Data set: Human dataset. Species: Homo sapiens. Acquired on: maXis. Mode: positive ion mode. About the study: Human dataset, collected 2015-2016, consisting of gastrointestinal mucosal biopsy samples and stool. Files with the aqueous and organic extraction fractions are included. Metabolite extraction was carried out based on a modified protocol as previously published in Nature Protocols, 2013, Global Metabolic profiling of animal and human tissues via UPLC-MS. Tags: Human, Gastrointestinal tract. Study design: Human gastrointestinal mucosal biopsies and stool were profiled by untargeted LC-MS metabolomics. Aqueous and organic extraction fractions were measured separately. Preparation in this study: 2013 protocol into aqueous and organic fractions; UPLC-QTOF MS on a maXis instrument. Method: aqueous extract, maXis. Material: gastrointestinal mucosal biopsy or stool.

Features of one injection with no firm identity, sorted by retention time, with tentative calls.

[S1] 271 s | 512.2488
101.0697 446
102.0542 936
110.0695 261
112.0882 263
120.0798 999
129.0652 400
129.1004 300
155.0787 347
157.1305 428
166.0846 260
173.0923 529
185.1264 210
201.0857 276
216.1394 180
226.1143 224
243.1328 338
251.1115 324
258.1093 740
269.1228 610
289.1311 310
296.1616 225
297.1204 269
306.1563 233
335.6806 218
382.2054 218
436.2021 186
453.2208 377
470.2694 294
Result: Small ions: 102.0542 C4H8NO2+, 101.0697 C4H9N2O+.

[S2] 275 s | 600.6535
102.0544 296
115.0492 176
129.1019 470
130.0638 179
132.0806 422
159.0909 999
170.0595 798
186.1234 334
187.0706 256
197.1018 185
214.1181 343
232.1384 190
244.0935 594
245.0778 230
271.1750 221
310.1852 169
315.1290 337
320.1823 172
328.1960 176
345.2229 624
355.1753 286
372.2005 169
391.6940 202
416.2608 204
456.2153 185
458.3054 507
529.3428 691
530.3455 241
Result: Small ions: 132.0806 C9H10N+, 115.0492 C4H7N2O2+, 102.0544 C4H8NO2+.

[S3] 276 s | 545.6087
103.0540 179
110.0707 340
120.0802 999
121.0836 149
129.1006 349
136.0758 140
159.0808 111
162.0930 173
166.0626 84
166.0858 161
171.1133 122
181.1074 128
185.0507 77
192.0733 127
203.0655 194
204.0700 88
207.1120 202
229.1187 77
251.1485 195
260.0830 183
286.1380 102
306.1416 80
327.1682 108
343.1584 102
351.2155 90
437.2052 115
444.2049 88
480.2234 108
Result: Small ions: 120.0802 C8H10N+, 103.0540 C8H7+. Possible markers: 120.0802 (phenylalanine immonium).

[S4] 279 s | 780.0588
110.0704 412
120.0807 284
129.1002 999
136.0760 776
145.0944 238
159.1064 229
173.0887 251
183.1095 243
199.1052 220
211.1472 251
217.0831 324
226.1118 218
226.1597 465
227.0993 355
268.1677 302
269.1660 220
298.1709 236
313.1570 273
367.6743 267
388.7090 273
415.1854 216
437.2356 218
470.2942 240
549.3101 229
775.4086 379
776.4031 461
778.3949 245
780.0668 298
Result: Small ions: 136.0760 C8H10NO+, 120.0807 C8H10N+. Possible markers: 136.0760 (tyrosine immonium), 120.0807 (phenylalanine immonium).

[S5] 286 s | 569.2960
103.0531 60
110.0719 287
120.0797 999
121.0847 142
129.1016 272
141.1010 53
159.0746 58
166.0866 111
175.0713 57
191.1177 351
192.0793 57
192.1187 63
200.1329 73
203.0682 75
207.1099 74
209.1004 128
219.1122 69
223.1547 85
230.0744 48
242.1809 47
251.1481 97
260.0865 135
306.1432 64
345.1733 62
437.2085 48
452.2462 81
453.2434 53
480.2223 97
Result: Best ion formula, uncertain: C25H41N6O9+. This spectrum alone may not be enough to confirm it.
Fragment ions: 103.0531 C8H7+; 110.0719 C5H8N3+; 120.0797 C8H10N+; 141.1010 C7H13N2O+; 166.0866 C9H12NO2+; 191.1177 C11H15N2O+; 192.0793 C14H10N+; 219.1122 C12H15N2O2+; 260.0865 C9H14N3O6+; 306.1432 C15H20N3O4+

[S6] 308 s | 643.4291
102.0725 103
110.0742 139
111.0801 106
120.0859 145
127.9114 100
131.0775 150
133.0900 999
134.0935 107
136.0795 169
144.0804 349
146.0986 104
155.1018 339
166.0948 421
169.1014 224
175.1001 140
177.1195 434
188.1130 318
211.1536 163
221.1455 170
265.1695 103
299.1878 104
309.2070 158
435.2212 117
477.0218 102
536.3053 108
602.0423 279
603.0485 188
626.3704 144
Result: Small ions: 169.1014 C13H13+, 144.0804 C10H10N+.

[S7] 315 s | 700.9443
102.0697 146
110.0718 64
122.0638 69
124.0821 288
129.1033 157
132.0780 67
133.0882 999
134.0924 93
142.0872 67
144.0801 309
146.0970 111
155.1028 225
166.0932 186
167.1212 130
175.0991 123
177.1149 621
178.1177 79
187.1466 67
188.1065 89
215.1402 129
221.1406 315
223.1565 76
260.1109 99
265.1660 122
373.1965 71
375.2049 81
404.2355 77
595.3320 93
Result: Small ions: 146.0970 C10H12N+, 144.0801 C10H10N+, 142.0872 C7H12NO2+.

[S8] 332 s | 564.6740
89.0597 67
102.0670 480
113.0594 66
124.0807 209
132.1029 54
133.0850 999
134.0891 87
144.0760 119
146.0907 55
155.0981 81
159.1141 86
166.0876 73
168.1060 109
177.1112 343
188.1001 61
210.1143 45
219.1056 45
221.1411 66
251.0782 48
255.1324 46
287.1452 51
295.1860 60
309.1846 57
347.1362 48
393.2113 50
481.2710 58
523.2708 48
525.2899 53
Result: Small ions: 146.0907 C5H12N3O2+, 89.0597 C4H9O2+.
